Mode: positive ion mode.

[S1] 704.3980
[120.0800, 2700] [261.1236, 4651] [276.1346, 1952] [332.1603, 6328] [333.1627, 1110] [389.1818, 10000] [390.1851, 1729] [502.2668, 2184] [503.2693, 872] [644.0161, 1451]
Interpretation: Tentative composition C34H54N7O9+. This scan alone may not settle the call. Estimated probability 0.58. RT = 5.0 min.
Peak assignments: m/z 276.1346 C14H18N3O3+ | m/z 261.1236 C14H17N2O3+ | m/z 120.0800 C8H10N+

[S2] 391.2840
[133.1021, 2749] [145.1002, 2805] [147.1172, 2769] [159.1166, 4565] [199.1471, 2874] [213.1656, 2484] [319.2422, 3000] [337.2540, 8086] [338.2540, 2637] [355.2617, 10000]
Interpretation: C24H39O4+; most likely C24H38O4 as [M+H]+. No structure assigned. Class: Steroids and steroid derivatives. This scan alone may not settle the call. Estimated probability 0.76. RT = 6.1 min.
Ranked candidates: 0.14 CC(CCC(=O)O)C1CCC2C3CC(=O)C4CC(O)CCC4(C)C3CCC12C as [M+H]+ | 0.06 3beta,7beta-Dihydroxychol-5-en-24-oic Acid, CC(CCC(=O)O)C1CCC2C3C(O)C=C4CC(O)CCC4(C)C3CCC12C as [M+H]+ | 0.04 Muricholic acid, CC(CCC(=O)O)C1CCC2C3C(O)C(O)C4CC(O)CCC4(C)C3CCC12C as [M+H-H2O]+ | 0.03 12alpha-hydroxy-3-oxo-5beta-cholan-24-oate, CC(CCC(=O)O)C1CCC2C3CCC4CC(=O)CCC4(C)C3CC(O)C12C as [M+H]+ | 0.73 none of these
Peak assignments: m/z 355.2617 C24H35O2+ loss of 2 H2O | m/z 319.2422 C24H31+ loss of H8O4 | m/z 199.1471 C15H19+ loss of C9H20O4 | m/z 159.1166 C12H15+ | m/z 147.1172 C11H15+ | m/z 145.1002 C11H13+

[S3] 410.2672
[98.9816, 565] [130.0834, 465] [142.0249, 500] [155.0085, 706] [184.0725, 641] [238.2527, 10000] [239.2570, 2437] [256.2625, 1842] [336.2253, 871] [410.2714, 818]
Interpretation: Candidate ion formulas, none certain: C19H41NO6P+ 0.37. RT = 6.6 min

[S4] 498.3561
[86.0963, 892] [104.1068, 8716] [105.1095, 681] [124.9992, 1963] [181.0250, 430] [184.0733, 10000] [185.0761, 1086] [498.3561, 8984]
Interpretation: C24H53NO7P+; most likely C24H52NO7P as [M+H]+. No structure assigned. Class: Glycerophospholipids. Estimated probability 0.95. RT = 6.6 min.
Ranked candidates for C24H52NO7P [M+H]+: 0.30 1-O-(1-hydroxyhexadecyl)-glycero-3-phosphocholine, CCCCCCCCCCCCCCCC(O)OCC(O)COP(=O)([O-])OCC[N+](C)(C)C | 0.03 CCCCCCCCCCCCCCC(O)COCC(O)COP(=O)([O-])OCC[N+](C)(C)C (in silico) | 0.67 none of these
Peak assignments: m/z 498.3561 precursor | m/z 181.0250 C5H10O5P+ | m/z 124.9992 C2H6O4P+ | m/z 104.1068 C5H14NO+ | m/z 86.0963 C5H12N+

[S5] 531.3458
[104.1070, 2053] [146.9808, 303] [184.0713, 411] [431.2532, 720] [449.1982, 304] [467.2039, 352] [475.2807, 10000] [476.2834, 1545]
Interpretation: Mass differences fit C4H8 to 475.2807. Fragments with one fitting formula: 104.1070 C5H14NO+. RT = 7.0 min

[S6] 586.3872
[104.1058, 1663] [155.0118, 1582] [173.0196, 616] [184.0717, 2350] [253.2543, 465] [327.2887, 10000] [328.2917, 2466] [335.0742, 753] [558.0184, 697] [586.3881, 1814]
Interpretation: Tentative composition C31H57NO7P+. This scan alone may not settle the call. Estimated probability 0.84. RT = 7.1 min.
Peak assignments: m/z 586.3881 precursor | m/z 327.2887 C20H39O3+

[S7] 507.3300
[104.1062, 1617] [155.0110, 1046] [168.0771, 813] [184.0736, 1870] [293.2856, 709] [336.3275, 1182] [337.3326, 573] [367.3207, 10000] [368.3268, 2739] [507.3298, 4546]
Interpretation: [M+Na]+ of C27H48O7; a weak lead is CCCCCCCCCc1ccc(OCCOCCOCCOCCOCCOCCO)cc1 or something close to it. This ion alone may not settle the call. Estimated probability 0.50. RT = 7.7 min.
Peak assignments: m/z 507.3298 precursor | m/z 367.3207 C23H43O3+ loss of C4H5NaO4

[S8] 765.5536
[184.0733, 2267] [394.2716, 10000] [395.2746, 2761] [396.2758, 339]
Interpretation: Tentative composition C43H78N2O7P+. Estimated probability 0.61. RT = 7.7 min.
Peak assignments: m/z 394.2716 C19H41NO5P+

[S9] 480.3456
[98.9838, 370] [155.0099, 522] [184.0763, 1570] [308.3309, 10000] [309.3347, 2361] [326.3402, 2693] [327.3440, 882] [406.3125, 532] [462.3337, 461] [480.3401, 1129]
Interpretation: C24H51NO6P+; most likely C24H50NO6P as [M+H]+. No structure assigned. Class: Glycerophospholipids. Estimated probability 0.96. RT = 8.1 min.
Ranked candidates: 0.05 CCCCCCCCCCCCCCC=CC(C[N+](C)(C)C)OP(=O)(O)OCC(O)CO as [M+H]+ | 0.05 CCCCCCCCC=CCCCCCCCCCNCCOP(=O)(O)OCC(O)CO as [M+H]+ (in silico) | 0.90 none of these
Peak assignments: m/z 480.3401 precursor | m/z 462.3337 C24H49NO5P+ loss of H2O | m/z 326.3402 C21H44NO+ loss of C3H7O5P | m/z 308.3309 C21H42N+ loss of C3H9O6P | m/z 155.0099 C3H8O5P+

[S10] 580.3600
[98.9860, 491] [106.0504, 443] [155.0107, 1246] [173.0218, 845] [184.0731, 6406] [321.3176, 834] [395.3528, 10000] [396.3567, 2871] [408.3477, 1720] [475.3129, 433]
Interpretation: Tentatively the lipid LPS 22:1 (C28H54NO9P, [M+H]+). Estimated probability 0.68. RT = 8.3 min.
Peak assignments: m/z 408.3477 C25H46NO3+ loss of C3H9O6P | m/z 395.3528 C25H47O3+ loss of C3H8NO6P | m/z 155.0107 C3H8O5P+ | m/z 106.0504 C3H8NO3+

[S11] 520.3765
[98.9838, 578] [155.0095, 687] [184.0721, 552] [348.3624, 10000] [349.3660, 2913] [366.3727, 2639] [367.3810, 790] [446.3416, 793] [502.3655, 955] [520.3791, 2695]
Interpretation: Probably LPE O-22:2, C27H54NO6P, as [M+H]+. Estimated probability 0.89. RT = 8.5 min.
Peak assignments: m/z 520.3791 precursor | m/z 502.3655 C27H53NO5P+ loss of H2O | m/z 366.3727 C24H48NO+ loss of C3H7O5P | m/z 348.3624 C24H46N+ loss of C3H9O6P | m/z 155.0095 C3H8O5P+ | m/z 98.9838 H4O4P+

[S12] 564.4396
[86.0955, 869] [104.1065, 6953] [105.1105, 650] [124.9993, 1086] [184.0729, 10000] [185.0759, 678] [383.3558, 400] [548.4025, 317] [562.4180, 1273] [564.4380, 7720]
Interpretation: Tentatively the lipid LPC O-22:1 (C30H62NO6P, [M+H]+). Estimated probability 0.94. RT = 8.6 min.
Peak assignments: m/z 564.4380 precursor | m/z 124.9993 C2H6O4P+ | m/z 104.1065 C5H14NO+ | m/z 86.0955 C5H12N+

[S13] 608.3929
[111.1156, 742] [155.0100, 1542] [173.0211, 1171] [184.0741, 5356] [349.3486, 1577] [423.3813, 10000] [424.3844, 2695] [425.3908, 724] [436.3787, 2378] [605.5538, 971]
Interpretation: Tentatively the lipid LPS 24:1 (C30H58NO9P, [M+H]+). Estimated probability 0.68. RT = 9.0 min.
Peak assignments: m/z 436.3787 C27H50NO3+ loss of C3H9O6P | m/z 423.3813 C27H51O3+ loss of C3H8NO6P | m/z 173.0211 C3H10O6P+ | m/z 155.0100 C3H8O5P+

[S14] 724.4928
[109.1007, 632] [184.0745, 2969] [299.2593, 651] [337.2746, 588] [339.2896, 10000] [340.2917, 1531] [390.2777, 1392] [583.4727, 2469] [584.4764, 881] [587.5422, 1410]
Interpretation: Tentative composition C40H71NO8P+. Class: Glycerophospholipids. Estimated probability 0.80. RT = 10.1 min.
Peak assignments: m/z 583.4727 C38H63O4+ loss of C2H8NO4P | m/z 339.2896 C21H39O3+ | m/z 337.2746 C21H37O3+ | m/z 109.1007 C8H13+

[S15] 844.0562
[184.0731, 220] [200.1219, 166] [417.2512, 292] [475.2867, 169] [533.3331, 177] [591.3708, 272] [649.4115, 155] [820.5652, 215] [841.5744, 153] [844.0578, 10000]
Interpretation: No annotation. RT = 10.8 min

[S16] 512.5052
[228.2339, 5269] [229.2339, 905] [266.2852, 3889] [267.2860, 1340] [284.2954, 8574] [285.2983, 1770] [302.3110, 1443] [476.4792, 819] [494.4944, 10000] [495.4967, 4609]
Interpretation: C32H66NO3+; most likely C32H65NO3 as [M+H]+. No structure assigned. This scan alone may not settle the call. Estimated probability 0.91. RT = 11.0 min.
Peak assignments: m/z 494.4944 C32H64NO2+ loss of H2O | m/z 284.2954 C18H38NO+

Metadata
Source given for the study: food metagenome
Instrument: maXis
Method: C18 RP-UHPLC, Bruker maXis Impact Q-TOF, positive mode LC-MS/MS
Material: food and beverage
Extract: ethanol
Dataset: Global Foodomics dataset 3500
